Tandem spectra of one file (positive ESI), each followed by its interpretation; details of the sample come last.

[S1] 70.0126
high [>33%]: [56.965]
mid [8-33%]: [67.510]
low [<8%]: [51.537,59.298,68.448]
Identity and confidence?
Reads as inorganic or metal-containing ion. This scan alone may not settle the call. It comes off at 0.6 min.

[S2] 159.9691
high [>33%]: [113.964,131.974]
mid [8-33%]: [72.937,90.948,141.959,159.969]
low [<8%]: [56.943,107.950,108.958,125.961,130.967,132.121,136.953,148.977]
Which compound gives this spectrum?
Reads as inorganic or metal-containing ion. It comes off at 0.6 min.

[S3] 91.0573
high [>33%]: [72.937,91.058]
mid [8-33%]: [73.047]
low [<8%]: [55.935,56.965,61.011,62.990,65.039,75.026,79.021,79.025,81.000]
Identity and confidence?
Mass differences fit H2O to 73.047. It comes off at 0.6 min.

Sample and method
Organism: Homo sapiens
Material: urine
Method: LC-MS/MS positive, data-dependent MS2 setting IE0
Treatment: nonsmokers
Data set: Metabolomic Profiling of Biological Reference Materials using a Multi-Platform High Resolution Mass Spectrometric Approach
Keywords: Metabolomics, Biofluid
